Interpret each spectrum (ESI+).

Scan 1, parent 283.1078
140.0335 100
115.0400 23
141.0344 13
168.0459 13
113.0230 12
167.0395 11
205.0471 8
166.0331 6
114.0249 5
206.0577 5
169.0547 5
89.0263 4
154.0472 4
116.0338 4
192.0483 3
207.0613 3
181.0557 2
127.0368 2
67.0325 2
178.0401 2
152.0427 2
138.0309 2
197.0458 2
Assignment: Likely formula C16H14N2O3 ([M+H]+, ion C16H15N2O3+). This scan alone may not settle the call. Confidence 0.90. It comes off at 67 s.
Peaks:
- m/z 206.0577 C14H8NO+
- m/z 140.0335 C6H6NO3+
- m/z 115.0400 C5H7O3+
- m/z 113.0230 C5H5O3+

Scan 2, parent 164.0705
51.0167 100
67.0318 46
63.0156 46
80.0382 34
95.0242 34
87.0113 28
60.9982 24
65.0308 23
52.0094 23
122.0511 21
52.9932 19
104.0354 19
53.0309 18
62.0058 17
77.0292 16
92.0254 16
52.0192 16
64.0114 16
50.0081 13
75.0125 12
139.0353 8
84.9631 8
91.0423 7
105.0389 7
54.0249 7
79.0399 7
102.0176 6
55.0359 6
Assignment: Ion formula probably C9H10NO2+. This scan alone may not settle the call. Some main peaks are unassigned, so the spectrum may be mixed. It comes off at 66 s.

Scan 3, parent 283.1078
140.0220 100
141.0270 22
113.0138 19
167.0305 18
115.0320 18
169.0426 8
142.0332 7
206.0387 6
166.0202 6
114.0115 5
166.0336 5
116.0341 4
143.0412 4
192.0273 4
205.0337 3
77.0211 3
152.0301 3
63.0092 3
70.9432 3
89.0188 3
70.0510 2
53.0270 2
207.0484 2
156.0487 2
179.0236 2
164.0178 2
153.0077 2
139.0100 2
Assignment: Likely formula C16H14N2O3 ([M+H]+, ion C16H15N2O3+). Likely class: Harmala alkaloids. This scan alone may not settle the call. Confidence 0.89. It comes off at 65 s.

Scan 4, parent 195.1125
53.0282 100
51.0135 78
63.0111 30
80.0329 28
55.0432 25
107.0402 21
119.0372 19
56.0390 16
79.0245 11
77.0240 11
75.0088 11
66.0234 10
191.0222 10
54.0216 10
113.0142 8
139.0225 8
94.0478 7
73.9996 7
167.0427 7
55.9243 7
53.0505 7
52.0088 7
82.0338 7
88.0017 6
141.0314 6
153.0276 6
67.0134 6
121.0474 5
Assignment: Ion formula probably C10H15N2O2+. This scan alone may not settle the call. Some main peaks are unassigned, so the spectrum may be mixed. It comes off at 68 s.

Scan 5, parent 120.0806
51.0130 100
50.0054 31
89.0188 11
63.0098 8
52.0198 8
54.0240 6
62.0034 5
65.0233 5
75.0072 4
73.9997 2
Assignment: Ion formula probably C8H10N+. Some main peaks are unassigned, so the spectrum may be mixed. It comes off at 65 s.

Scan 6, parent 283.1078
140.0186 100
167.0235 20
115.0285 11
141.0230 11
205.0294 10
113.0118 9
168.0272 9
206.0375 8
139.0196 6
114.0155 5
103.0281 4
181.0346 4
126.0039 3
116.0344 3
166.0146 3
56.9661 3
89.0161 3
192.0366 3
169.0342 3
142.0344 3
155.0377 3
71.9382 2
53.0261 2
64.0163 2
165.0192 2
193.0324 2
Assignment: Ion formula C16H15N2O3+; adduct and structure open. This scan alone may not settle the call. Some main peaks are unassigned, so the spectrum may be mixed. It comes off at 65 s.

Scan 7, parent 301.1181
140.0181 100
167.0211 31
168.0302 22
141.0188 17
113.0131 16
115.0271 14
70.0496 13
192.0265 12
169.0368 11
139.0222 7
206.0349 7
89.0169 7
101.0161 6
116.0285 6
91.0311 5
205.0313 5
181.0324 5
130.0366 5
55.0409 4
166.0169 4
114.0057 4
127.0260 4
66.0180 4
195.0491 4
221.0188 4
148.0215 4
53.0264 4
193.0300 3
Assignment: Ion formula C16H17N2O4+; adduct and structure open. This scan alone may not settle the call. Some main peaks are unassigned, so the spectrum may be mixed. It comes off at 65 s.

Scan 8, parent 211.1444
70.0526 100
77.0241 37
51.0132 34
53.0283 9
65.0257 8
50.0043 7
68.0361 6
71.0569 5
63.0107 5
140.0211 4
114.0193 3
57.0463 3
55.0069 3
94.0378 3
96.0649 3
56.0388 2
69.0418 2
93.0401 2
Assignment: Ion formula probably C11H19N2O2+. This scan alone may not settle the call. Confidence 0.74. It comes off at 68 s.

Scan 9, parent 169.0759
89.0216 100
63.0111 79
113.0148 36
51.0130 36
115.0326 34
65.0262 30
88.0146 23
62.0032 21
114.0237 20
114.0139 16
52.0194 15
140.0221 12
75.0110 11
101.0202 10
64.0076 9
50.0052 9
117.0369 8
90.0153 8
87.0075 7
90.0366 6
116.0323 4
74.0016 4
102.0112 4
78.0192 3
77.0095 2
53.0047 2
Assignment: Ion formula C11H9N2+; adduct and structure open. This scan alone may not settle the call. Some main peaks are unassigned, so the spectrum may be mixed. It comes off at 64 s.

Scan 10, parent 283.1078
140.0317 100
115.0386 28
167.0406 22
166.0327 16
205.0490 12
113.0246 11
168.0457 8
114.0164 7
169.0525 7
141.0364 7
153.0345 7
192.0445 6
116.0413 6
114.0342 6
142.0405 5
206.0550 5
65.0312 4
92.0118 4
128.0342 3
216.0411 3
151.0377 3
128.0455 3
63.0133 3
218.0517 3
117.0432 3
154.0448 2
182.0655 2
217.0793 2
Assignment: Ion formula C16H15N2O3+; adduct and structure open. This scan alone may not settle the call. Some main peaks are unassigned, so the spectrum may be mixed. It comes off at 66 s.

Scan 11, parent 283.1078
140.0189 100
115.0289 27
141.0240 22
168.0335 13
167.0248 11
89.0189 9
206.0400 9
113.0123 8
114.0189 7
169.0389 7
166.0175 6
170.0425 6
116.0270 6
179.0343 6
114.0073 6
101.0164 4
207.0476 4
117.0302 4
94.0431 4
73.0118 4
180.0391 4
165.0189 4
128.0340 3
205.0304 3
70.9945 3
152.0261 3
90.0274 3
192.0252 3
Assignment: Ion formula C16H15N2O3+; adduct and structure open. This scan alone may not settle the call. Some main peaks are unassigned, so the spectrum may be mixed. It comes off at 69 s.

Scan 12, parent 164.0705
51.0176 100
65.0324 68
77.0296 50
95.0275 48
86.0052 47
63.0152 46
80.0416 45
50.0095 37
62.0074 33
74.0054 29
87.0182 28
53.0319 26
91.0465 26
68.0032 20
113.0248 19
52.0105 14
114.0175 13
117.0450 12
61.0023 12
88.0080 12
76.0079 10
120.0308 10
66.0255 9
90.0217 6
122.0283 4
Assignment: Ion formula probably C9H10NO2+. This scan alone may not settle the call. Some main peaks are unassigned, so the spectrum may be mixed. It comes off at 66 s.

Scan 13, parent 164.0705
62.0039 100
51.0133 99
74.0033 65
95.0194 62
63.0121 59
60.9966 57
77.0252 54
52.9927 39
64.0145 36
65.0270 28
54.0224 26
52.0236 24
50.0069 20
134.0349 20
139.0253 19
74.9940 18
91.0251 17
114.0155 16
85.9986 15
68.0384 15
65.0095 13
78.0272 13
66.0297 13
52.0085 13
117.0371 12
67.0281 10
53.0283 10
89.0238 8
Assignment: Ion formula probably C9H10NO2+. Some main peaks are unassigned, so the spectrum may be mixed. It comes off at 66 s.

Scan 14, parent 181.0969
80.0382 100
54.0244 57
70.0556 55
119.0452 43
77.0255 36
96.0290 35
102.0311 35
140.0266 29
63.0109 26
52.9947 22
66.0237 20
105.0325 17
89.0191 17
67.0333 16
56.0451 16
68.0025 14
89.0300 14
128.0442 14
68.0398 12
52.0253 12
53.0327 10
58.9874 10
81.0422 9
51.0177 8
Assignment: Ion formula probably C9H13N2O2+. This ion alone may not settle the call. Some main peaks are unassigned, so the spectrum may be mixed. It comes off at 64 s.

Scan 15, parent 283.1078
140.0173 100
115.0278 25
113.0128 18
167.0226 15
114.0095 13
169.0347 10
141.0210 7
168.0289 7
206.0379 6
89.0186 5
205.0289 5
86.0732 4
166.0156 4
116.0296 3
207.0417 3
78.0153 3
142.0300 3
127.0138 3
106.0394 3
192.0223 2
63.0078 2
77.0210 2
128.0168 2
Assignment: Ion formula C16H15N2O3+; adduct and structure open. This scan alone may not settle the call. Some main peaks are unassigned, so the spectrum may be mixed. It comes off at 64 s.

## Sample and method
Organism or sample type: Antarctic bacteria
Mass spectrometer: Agilent QTOF
Preparation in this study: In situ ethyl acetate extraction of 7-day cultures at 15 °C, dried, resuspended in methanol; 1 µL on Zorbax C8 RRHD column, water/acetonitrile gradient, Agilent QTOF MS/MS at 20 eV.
Medium: YES
Project: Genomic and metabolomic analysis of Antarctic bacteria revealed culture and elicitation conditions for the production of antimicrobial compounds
Keywords: Metabolome, Antarctic, Bacteria
